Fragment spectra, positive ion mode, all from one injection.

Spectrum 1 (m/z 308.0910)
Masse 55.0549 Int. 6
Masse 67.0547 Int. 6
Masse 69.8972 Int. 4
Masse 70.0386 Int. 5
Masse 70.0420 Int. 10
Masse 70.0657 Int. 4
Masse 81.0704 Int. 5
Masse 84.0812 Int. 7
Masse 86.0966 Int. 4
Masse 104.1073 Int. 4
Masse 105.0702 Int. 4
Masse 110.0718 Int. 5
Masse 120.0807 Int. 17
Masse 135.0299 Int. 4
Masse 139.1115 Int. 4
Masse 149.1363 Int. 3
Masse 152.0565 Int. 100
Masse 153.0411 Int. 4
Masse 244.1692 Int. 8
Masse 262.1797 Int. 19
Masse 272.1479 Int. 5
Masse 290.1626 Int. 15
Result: Ion formula probably C17H11N5Na+. This scan alone may not settle the call. Some main peaks are unassigned, so the spectrum may be mixed. Eluted at 211 s.

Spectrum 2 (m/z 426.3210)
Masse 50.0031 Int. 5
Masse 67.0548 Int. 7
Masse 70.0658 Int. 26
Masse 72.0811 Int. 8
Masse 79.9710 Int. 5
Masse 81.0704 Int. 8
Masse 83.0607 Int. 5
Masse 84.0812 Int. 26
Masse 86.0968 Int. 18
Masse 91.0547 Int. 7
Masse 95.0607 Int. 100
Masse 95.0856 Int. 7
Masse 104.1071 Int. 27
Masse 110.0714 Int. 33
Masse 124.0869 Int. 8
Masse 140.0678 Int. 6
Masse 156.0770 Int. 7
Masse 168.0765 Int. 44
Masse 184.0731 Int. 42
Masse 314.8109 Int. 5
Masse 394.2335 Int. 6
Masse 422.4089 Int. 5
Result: Fragments with one fitting formula: 104.1071 C5H14NO+, 95.0856 C7H11+, 95.0607 C5H7N2+, 91.0547 C7H7+, 86.0968 C5H12N+, 84.0812 C5H10N+, 83.0607 C4H7N2+, 81.0704 C6H9+, 72.0811 C4H10N+, 70.0658 C4H8N+, 67.0548 C5H7+. Commonly read as 104.1071 (choline), 84.0812 (lysine or pipecolate immonium), 70.0658 (proline immonium), though other structures fit. Formula: undetermined. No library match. Eluted at 212 s.

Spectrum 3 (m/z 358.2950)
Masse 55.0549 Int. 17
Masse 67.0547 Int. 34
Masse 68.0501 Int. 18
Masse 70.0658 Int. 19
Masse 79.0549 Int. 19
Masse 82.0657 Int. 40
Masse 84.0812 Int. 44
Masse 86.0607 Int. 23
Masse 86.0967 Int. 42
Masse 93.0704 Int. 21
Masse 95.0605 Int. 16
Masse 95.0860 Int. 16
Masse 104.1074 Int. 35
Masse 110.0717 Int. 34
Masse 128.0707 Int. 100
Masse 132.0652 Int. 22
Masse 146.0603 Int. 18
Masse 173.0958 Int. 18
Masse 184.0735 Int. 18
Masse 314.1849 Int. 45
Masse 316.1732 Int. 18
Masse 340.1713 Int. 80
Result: Ion formula probably C20H40NO4+. This scan alone may not settle the call. Estimated probability 0.78. Eluted at 212 s.
Assigned peaks: m/z 173.0958 C12H13O+; m/z 132.0652 C5H10NO3+; m/z 128.0707 C6H10NO2+; m/z 104.1074 C5H14NO+; m/z 95.0860 C7H11+; m/z 93.0704 C7H9+; m/z 86.0967 C5H12N+; m/z 86.0607 C4H8NO+; m/z 84.0812 C5H10N+; m/z 82.0657 C5H8N+; m/z 79.0549 C6H7+; m/z 70.0658 C4H8N+; m/z 68.0501 C4H6N+; m/z 67.0547 C5H7+; m/z 55.0549 C4H7+

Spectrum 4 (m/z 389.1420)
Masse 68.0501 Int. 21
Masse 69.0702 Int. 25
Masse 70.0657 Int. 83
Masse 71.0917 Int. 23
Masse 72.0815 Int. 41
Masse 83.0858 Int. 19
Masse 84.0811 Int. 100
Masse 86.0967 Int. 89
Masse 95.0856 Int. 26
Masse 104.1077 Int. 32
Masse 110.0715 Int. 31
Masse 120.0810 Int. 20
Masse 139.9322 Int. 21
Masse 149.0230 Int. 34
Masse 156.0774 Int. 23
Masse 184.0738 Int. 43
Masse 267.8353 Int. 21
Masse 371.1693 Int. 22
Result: Fragments with one fitting formula: 120.0810 C8H10N+, 104.1077 C5H14NO+, 95.0856 C7H11+, 86.0967 C5H12N+, 84.0811 C5H10N+, 83.0858 C6H11+, 72.0815 C4H10N+, 70.0657 C4H8N+, 69.0702 C5H9+, 68.0501 C4H6N+. Commonly read as 120.0810 (phenylalanine immonium), 104.1077 (choline), 84.0811 (lysine or pipecolate immonium), though other structures fit. Formula: undetermined. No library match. Eluted at 212 s.

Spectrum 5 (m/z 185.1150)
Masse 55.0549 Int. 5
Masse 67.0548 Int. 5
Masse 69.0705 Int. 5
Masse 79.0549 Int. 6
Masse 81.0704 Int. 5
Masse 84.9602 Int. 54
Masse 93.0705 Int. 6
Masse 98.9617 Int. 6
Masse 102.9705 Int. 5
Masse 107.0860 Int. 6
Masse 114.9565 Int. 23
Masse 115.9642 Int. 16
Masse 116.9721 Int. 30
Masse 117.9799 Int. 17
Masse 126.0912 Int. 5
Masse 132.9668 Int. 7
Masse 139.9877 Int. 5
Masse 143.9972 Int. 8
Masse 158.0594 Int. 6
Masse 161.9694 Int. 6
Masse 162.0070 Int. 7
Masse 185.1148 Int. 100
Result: Reads as inorganic or metal-containing ion. This scan alone may not settle the call. Estimated probability 0.78. Eluted at 212 s.

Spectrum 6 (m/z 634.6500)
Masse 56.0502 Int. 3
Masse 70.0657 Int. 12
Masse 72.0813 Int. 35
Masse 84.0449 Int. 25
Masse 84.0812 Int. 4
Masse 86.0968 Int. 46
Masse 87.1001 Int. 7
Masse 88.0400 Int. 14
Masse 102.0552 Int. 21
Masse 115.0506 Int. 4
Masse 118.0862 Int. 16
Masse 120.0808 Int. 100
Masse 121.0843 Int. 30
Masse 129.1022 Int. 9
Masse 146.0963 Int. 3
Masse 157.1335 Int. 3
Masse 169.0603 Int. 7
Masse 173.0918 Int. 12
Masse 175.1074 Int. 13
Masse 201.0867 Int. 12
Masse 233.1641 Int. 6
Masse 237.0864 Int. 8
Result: Formula candidates: C42H84NO2+ 0.51. If C42H84NO2+: assigned ions: 120.0808 C8H10N+, 118.0862 C5H12NO2+, 102.0552 C4H8NO2+, 88.0400 C3H6NO2+, 86.0968 C5H12N+, 84.0812 C5H10N+, 84.0449 C4H6NO+, 72.0813 C4H10N+, 70.0657 C4H8N+. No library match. Eluted at 212 s.

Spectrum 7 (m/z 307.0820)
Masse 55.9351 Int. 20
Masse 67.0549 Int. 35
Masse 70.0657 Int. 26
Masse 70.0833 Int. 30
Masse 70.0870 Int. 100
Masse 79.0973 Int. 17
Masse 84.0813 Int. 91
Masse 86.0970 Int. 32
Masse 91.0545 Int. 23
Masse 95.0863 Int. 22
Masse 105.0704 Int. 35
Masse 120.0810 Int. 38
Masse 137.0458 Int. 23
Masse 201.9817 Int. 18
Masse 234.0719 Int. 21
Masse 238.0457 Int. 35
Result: Fragments with one fitting formula: 120.0810 C8H10N+, 105.0704 C8H9+, 95.0863 C7H11+, 91.0545 C7H7+, 86.0970 C5H12N+, 84.0813 C5H10N+, 70.0657 C4H8N+, 67.0549 C5H7+. Commonly read as 120.0810 (phenylalanine immonium), 91.0545 (benzyl or tropylium), 86.0970 (leucine or isoleucine immonium), though other structures fit. Formula: undetermined. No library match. Eluted at 213 s.

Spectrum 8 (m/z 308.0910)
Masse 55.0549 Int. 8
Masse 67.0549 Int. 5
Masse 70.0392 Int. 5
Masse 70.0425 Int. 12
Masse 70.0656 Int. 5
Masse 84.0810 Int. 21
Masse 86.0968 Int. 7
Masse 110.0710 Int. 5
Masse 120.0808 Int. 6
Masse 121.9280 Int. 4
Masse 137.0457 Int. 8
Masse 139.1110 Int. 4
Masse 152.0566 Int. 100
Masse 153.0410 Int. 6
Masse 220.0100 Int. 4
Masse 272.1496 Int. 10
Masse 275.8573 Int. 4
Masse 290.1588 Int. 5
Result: Ion formula probably C17H11N5Na+. This scan alone may not settle the call. Some main peaks are unassigned, so the spectrum may be mixed. Eluted at 213 s.

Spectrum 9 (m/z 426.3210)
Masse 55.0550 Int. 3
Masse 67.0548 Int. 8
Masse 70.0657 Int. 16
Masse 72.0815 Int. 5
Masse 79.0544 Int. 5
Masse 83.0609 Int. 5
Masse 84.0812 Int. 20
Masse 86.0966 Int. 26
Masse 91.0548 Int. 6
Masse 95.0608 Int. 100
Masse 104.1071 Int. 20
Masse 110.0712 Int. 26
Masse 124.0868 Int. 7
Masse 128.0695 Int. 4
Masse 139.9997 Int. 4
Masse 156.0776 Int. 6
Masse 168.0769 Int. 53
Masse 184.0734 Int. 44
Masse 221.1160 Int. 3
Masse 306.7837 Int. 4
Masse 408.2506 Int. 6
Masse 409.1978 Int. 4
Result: Fragments with one fitting formula: 104.1071 C5H14NO+, 95.0608 C5H7N2+, 91.0548 C7H7+, 86.0966 C5H12N+, 84.0812 C5H10N+, 83.0609 C4H7N2+, 70.0657 C4H8N+, 67.0548 C5H7+. Commonly read as 104.1071 (choline), 84.0812 (lysine or pipecolate immonium), 70.0657 (proline immonium), though other structures fit. Formula: undetermined. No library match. Eluted at 213 s.

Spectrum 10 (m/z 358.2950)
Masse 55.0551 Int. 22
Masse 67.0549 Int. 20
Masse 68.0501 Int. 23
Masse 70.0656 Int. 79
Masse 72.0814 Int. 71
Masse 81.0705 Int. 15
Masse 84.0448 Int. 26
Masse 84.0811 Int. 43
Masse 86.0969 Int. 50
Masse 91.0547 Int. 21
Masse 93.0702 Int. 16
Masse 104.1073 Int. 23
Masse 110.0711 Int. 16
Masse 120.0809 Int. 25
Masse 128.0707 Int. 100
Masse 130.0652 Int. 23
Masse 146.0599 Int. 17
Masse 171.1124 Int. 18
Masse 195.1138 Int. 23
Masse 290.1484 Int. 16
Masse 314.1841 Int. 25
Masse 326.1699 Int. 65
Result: Ion formula probably C20H40NO4+. This scan alone may not settle the call. Estimated probability 0.78. Eluted at 213 s.
Assigned peaks: m/z 130.0652 C9H8N+; m/z 128.0707 C6H10NO2+; m/z 120.0809 C8H10N+; m/z 104.1073 C5H14NO+; m/z 93.0702 C7H9+; m/z 91.0547 C7H7+; m/z 86.0969 C5H12N+; m/z 84.0811 C5H10N+; m/z 84.0448 C4H6NO+; m/z 81.0705 C6H9+; m/z 72.0814 C4H10N+; m/z 70.0656 C4H8N+; m/z 68.0501 C4H6N+; m/z 67.0549 C5H7+; m/z 55.0551 C4H7+

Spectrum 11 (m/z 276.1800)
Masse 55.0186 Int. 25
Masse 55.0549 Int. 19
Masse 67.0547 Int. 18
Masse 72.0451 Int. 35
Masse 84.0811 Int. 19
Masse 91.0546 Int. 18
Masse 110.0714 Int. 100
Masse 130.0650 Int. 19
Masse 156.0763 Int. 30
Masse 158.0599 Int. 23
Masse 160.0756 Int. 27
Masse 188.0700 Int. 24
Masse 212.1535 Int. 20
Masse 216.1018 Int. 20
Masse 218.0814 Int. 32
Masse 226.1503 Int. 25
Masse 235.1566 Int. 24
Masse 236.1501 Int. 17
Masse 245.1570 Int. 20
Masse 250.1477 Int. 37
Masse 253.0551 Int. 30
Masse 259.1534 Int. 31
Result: Ion C13H26NO5+, likely [M+H]+ of C13H25NO5; structure open. This scan alone may not settle the call. Estimated probability 0.88. Eluted at 213 s.
Assigned peaks: m/z 259.1534 C13H23O5+; m/z 236.1501 C10H22NO5+; m/z 235.1566 C11H23O5+; m/z 160.0756 C10H10NO+; m/z 130.0650 C9H8N+; m/z 91.0546 C7H7+; m/z 84.0811 C5H10N+; m/z 72.0451 C3H6NO+; m/z 67.0547 C5H7+; m/z 55.0549 C4H7+; m/z 55.0186 C3H3O+

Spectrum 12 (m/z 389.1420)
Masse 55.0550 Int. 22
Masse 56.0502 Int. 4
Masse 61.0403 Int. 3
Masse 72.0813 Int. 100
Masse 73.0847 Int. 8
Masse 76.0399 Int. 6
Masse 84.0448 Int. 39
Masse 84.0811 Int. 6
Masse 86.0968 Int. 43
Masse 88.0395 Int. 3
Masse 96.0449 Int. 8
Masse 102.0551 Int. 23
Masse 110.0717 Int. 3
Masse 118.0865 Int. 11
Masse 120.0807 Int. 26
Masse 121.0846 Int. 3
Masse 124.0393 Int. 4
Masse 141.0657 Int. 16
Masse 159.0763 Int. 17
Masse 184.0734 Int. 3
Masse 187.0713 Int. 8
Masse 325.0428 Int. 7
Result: Fragments with one fitting formula: 118.0865 C5H12NO2+, 102.0551 C4H8NO2+, 86.0968 C5H12N+, 84.0811 C5H10N+, 84.0448 C4H6NO+, 76.0399 C2H6NO2+, 72.0813 C4H10N+, 55.0550 C4H7+. Commonly read as 84.0448 (glutamate or glutamine fragment), though other structures fit. Formula: undetermined. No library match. Eluted at 213 s.

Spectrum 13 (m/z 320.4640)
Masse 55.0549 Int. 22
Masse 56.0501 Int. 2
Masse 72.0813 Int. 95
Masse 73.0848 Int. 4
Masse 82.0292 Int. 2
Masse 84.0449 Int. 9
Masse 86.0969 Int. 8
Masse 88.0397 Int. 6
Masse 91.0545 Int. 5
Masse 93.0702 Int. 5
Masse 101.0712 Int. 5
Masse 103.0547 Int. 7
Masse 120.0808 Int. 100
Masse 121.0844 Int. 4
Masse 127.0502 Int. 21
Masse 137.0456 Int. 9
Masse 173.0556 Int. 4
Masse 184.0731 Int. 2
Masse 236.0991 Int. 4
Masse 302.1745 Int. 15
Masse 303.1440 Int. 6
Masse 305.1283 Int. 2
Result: Fragments with one fitting formula: 103.0547 C8H7+, 101.0712 C4H9N2O+, 93.0702 C7H9+, 91.0545 C7H7+, 88.0397 C3H6NO2+, 86.0969 C5H12N+, 84.0449 C4H6NO+, 72.0813 C4H10N+, 55.0549 C4H7+. Formula: undetermined. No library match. Eluted at 214 s.

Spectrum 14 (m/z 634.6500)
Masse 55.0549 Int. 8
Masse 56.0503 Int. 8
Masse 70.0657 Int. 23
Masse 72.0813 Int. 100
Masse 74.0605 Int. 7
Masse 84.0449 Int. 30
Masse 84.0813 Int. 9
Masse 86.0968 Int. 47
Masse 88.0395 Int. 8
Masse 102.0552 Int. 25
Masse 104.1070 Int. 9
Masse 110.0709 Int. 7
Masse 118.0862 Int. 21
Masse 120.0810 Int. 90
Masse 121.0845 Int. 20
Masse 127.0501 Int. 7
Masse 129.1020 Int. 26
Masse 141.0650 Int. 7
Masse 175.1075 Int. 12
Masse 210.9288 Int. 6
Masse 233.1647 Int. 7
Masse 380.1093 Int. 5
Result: Formula candidates: C42H84NO2+ 0.65. If C42H84NO2+: assigned ions: 120.0810 C8H10N+, 118.0862 C5H12NO2+, 104.1070 C5H14NO+, 102.0552 C4H8NO2+, 88.0395 C3H6NO2+, 86.0968 C5H12N+, 84.0813 C5H10N+, 84.0449 C4H6NO+, 74.0605 C3H8NO+, 72.0813 C4H10N+, 70.0657 C4H8N+, 56.0503 C3H6N+, 55.0549 C4H7+. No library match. Eluted at 214 s.

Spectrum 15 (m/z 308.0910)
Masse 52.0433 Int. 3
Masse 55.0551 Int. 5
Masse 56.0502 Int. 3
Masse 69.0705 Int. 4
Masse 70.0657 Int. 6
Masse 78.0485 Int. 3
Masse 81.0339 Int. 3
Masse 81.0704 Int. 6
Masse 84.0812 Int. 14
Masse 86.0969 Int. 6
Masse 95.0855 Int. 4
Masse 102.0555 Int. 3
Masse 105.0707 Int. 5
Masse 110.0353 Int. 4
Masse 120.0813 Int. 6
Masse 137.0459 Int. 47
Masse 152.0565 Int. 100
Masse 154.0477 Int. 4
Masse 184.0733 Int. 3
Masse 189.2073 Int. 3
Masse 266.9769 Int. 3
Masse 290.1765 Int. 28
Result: Fragments with one fitting formula: 120.0813 C8H10N+, 105.0707 C8H9+, 86.0969 C5H12N+, 84.0812 C5H10N+, 81.0704 C6H9+, 70.0657 C4H8N+, 55.0551 C4H7+. Formula candidates: C10H18N3O6S+ 0.12. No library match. Eluted at 214 s.

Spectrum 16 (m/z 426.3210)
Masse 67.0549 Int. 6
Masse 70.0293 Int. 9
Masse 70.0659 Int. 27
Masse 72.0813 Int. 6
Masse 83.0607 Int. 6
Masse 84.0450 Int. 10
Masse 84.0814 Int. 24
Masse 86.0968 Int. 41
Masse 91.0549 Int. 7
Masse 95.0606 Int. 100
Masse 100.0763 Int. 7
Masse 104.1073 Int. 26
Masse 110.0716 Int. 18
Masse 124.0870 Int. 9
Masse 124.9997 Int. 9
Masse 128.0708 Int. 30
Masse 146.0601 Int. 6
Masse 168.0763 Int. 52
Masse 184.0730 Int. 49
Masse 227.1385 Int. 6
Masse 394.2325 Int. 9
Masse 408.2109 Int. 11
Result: Fragments with one fitting formula: 104.1073 C5H14NO+, 95.0606 C5H7N2+, 91.0549 C7H7+, 86.0968 C5H12N+, 84.0814 C5H10N+, 84.0450 C4H6NO+, 83.0607 C4H7N2+, 72.0813 C4H10N+, 70.0659 C4H8N+, 70.0293 C3H4NO+, 67.0549 C5H7+. Commonly read as 104.1073 (choline), 84.0814 (lysine or pipecolate immonium), 70.0659 (proline immonium), though other structures fit. Formula: undetermined. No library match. Eluted at 215 s.

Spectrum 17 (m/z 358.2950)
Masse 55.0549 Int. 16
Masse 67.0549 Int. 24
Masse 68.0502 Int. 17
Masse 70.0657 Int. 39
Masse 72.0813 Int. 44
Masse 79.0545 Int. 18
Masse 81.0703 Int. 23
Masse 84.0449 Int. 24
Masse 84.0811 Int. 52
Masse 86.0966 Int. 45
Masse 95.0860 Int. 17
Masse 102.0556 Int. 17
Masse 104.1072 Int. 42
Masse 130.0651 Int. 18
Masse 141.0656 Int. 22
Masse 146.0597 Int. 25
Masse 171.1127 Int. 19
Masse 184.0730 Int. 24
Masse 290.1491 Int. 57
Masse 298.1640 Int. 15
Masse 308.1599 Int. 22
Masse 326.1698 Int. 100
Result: Ion formula probably C20H40NO4+. This scan alone may not settle the call. Estimated probability 0.79. Eluted at 215 s.
Assigned peaks: m/z 130.0651 C9H8N+; m/z 104.1072 C5H14NO+; m/z 102.0556 C4H8NO2+; m/z 95.0860 C7H11+; m/z 86.0966 C5H12N+; m/z 84.0811 C5H10N+; m/z 84.0449 C4H6NO+; m/z 81.0703 C6H9+; m/z 79.0545 C6H7+; m/z 72.0813 C4H10N+; m/z 70.0657 C4H8N+; m/z 68.0502 C4H6N+; m/z 67.0549 C5H7+; m/z 55.0549 C4H7+

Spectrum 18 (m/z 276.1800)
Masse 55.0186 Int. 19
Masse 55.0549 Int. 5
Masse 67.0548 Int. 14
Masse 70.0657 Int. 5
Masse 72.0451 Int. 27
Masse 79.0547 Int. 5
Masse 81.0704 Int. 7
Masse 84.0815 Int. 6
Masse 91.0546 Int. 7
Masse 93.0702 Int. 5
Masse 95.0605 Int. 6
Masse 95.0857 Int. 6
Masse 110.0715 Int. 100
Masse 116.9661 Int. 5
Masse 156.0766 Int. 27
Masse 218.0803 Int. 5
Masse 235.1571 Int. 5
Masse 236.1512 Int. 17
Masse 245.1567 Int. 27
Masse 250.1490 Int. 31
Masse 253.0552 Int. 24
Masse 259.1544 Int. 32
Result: Ion C13H26NO5+, likely [M+H]+ of C13H25NO5; structure open. This scan alone may not settle the call. Estimated probability 0.84. Eluted at 215 s.
Assigned peaks: m/z 259.1544 C13H23O5+; m/z 236.1512 C10H22NO5+; m/z 95.0857 C7H11+; m/z 93.0702 C7H9+; m/z 91.0546 C7H7+; m/z 84.0815 C5H10N+; m/z 81.0704 C6H9+; m/z 79.0547 C6H7+; m/z 72.0451 C3H6NO+; m/z 70.0657 C4H8N+; m/z 67.0548 C5H7+; m/z 55.0549 C4H7+; m/z 55.0186 C3H3O+

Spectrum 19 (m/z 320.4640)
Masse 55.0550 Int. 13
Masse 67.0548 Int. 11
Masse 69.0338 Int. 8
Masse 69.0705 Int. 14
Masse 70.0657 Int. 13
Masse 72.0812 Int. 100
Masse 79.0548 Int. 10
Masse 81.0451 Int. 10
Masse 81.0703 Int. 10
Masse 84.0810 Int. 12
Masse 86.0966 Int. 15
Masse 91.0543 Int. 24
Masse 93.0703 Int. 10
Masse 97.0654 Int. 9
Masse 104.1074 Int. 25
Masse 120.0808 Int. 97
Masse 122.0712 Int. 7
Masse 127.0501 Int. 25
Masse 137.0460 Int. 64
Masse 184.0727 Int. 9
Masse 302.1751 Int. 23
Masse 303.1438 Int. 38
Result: Fragments with one fitting formula: 104.1074 C5H14NO+, 93.0703 C7H9+, 91.0543 C7H7+, 86.0966 C5H12N+, 84.0810 C5H10N+, 81.0703 C6H9+, 81.0451 C4H5N2+, 79.0548 C6H7+, 72.0812 C4H10N+, 70.0657 C4H8N+, 69.0705 C5H9+, 67.0548 C5H7+, 55.0550 C4H7+. Commonly read as 104.1074 (choline), 91.0543 (benzyl or tropylium), though other structures fit. Formula: undetermined. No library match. Eluted at 215 s.

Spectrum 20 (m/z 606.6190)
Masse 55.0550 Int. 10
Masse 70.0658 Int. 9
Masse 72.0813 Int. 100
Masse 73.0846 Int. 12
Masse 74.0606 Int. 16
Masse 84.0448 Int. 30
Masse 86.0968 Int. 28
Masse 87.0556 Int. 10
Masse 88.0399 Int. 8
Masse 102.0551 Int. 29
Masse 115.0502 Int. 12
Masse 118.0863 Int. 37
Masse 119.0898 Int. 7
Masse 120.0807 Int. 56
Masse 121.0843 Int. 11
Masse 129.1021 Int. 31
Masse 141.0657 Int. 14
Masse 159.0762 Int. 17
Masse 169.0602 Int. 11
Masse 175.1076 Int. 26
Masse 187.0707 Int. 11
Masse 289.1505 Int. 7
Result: Fragments with one fitting formula: 118.0863 C5H12NO2+, 102.0551 C4H8NO2+, 88.0399 C3H6NO2+, 87.0556 C3H7N2O+, 86.0968 C5H12N+, 84.0448 C4H6NO+, 74.0606 C3H8NO+, 72.0813 C4H10N+, 70.0658 C4H8N+, 55.0550 C4H7+. Commonly read as 86.0968 (leucine or isoleucine immonium), 84.0448 (glutamate or glutamine fragment), though other structures fit. Formula candidates: C40H80NO2+ 0.41. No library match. Eluted at 215 s.

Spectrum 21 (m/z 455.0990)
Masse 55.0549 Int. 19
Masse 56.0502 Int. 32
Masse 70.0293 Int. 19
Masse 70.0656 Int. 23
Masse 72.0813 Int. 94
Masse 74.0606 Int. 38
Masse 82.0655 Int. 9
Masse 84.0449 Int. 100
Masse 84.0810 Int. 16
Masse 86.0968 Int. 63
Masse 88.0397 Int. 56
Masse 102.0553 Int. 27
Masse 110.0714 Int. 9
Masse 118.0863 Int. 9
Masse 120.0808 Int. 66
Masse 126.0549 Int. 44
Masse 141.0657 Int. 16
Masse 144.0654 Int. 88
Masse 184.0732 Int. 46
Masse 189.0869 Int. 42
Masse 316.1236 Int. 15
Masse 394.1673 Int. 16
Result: Fragments with one fitting formula: 118.0863 C5H12NO2+, 102.0553 C4H8NO2+, 88.0397 C3H6NO2+, 86.0968 C5H12N+, 84.0810 C5H10N+, 84.0449 C4H6NO+, 82.0655 C5H8N+, 74.0606 C3H8NO+, 72.0813 C4H10N+, 70.0656 C4H8N+, 70.0293 C3H4NO+, 56.0502 C3H6N+, 55.0549 C4H7+. Commonly read as 84.0810 (lysine or pipecolate immonium), 84.0449 (glutamate or glutamine fragment), 70.0656 (proline immonium), though other structures fit. Formula: undetermined. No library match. Eluted at 216 s.

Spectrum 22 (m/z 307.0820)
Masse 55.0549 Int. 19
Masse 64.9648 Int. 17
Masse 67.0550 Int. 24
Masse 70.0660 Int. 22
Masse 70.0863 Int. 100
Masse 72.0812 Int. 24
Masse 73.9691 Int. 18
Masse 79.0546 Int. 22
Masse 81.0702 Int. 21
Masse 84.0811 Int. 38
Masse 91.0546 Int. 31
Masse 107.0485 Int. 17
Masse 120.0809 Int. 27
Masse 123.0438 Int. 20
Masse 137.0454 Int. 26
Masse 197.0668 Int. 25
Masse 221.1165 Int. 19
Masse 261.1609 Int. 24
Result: Ion formula probably C16H11N4O3+. This spectrum alone may not be enough to confirm it. Eluted at 216 s.

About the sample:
Sample origin: Papio
Acquired on: Q Exactive
Preparation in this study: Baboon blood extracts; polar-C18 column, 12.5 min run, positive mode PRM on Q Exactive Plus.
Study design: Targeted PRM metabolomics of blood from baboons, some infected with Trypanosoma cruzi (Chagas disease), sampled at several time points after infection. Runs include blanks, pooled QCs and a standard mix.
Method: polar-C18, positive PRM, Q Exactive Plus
Material: blood
Study: Massive UTEP BB Pos PRM 04192019
